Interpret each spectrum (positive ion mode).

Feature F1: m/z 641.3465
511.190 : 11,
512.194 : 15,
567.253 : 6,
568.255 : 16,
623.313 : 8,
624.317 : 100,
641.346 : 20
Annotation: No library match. Formula candidates: C41H45N4O3+ (84% of fragment height). It comes off at 284 s.

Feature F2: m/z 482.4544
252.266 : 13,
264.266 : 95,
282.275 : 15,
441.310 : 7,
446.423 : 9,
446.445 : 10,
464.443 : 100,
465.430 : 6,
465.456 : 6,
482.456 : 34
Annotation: Ion formula C30H60NO3+; adduct and structure open. A better scan would help confirm this. It comes off at 334 s.

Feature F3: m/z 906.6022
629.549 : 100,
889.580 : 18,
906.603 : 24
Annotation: A weak lead: PI 38:3, C47H85O13P, [M+NH4]+. It comes off at 369 s.

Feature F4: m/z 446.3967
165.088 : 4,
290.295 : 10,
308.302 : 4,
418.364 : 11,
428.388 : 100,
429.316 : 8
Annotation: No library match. Formula candidates: C29H52NO2+ (39% of fragment height). If right, neutral C29H51NO2, [M+H]+. Precursor loses H2O to 428.388, C2H4 to 418.364. It comes off at 307 s.

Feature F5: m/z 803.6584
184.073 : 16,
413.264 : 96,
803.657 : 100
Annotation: Ion formula probably C45H92N2O7P+. It comes off at 328 s.

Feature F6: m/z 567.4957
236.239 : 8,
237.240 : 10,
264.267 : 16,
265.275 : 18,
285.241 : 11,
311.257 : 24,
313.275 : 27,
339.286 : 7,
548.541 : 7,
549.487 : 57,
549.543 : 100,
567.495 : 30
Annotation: Ion formula C35H67O5+; adduct and structure open. It comes off at 450 s.

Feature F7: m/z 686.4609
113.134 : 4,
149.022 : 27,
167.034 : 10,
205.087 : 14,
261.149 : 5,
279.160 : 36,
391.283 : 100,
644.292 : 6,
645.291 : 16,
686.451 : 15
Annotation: Ion formula probably C40H64NO8+. This ion alone may not settle the call. It comes off at 307 s.

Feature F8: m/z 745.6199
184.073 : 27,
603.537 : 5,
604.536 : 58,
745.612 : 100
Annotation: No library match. Formula candidates: C42H86N2O6P+ (95% of fragment height). It comes off at 420 s.

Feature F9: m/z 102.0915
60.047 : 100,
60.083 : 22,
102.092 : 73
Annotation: Ion formula probably C5H12NO+. It comes off at 306 s.

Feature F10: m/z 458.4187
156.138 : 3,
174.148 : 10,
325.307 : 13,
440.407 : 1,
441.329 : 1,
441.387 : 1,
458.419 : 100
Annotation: Likely formula C27H55NO4 ([M+H]+, ion C27H56NO4+). Likely class: Fatty Acyls. It comes off at 301 s.
Ranked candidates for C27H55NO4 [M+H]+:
CCCCCCCCCCCCCCCCCC(=O)OC(C)CN(CC(C)O)CC(C)O (in silico), p=0.10
none of these, p=0.90

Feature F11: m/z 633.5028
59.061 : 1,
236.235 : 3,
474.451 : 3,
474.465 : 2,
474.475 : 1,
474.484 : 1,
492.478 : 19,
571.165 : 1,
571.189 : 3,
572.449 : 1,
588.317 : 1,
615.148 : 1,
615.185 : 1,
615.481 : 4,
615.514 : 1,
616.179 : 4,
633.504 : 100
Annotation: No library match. Formula candidates: C34H69N2O8+ (47% of fragment height). By mass alone: 59.061 C2H7N2+. It comes off at 320 s.

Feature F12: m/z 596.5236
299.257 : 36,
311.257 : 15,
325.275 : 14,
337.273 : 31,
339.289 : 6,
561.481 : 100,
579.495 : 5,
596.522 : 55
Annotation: Main product ions: 337.273 C21H37O3+, 325.275 C20H37O3+, 311.257 C19H35O3+, 299.257 C18H35O3+. Ion formula C36H70NO5+; adduct and structure open. It comes off at 440 s.

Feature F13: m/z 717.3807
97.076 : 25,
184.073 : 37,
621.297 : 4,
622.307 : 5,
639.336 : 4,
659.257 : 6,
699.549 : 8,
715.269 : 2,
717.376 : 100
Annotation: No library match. No formula scored well. Precursor loses C6H6 to 639.336. By mass alone: 97.076 C5H9N2+. It comes off at 284 s.

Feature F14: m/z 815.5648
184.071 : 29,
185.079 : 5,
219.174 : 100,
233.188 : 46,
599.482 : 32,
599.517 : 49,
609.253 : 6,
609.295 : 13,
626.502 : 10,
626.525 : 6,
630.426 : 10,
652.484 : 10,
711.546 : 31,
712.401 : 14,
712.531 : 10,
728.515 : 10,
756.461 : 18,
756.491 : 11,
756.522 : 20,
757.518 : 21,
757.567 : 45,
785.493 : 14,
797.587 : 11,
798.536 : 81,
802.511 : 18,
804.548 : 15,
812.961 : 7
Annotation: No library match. No formula scored well. Precursor loses NH3 to 798.536, C3H9N to 756.491. It comes off at 335 s.

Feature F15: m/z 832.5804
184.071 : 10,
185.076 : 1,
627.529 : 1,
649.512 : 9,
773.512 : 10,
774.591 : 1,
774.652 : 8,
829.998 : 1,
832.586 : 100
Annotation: Ion formula probably C46H84NNaO8P+. Likely class: Glycerophospholipids. A better scan would help confirm this. It comes off at 462 s.

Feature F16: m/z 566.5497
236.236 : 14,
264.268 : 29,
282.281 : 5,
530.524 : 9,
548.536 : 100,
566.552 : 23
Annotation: Peaks explained: 548.536 C36H70NO2+, 264.268 C18H34N+, 236.236 C16H30N+. A weak lead: Cer 36:1;O2, C36H71NO3, [M+H]+. It comes off at 450 s.

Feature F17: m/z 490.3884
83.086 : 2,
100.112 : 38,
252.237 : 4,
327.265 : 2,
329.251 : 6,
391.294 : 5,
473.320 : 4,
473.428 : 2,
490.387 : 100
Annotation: Ion formula probably C30H52NO4+. A better scan would help confirm this. It comes off at 312 s.

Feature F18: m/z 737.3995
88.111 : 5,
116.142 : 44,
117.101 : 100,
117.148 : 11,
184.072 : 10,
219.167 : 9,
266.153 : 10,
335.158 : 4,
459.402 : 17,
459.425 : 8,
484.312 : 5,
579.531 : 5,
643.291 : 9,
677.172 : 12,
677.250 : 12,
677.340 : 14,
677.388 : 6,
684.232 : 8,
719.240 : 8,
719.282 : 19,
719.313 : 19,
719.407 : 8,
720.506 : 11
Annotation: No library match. No formula scored well. By mass alone: 117.101 C5H13N2O+, 88.111 C5H14N+. It comes off at 290 s.

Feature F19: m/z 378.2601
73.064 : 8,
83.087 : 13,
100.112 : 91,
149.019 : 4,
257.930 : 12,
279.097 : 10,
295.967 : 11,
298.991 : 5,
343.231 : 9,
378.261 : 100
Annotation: Ion formula probably C22H36NO4+. A better scan would help confirm this. It comes off at 334 s.

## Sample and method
Organism or sample type: Homo sapiens
Study design: Serum from people with fatty liver disease (NAFLD/NASH) was collected at baseline and after 1 and 12 months of subcutaneous leptin treatment. The study asks how the serum metabolome changes during leptin administration.
Clinical group: fatty liver disease (NAFLD)
Treatment: subcutaneous leptin
Time: 12 months
Method: positive mode QTOF
Material: serum
Data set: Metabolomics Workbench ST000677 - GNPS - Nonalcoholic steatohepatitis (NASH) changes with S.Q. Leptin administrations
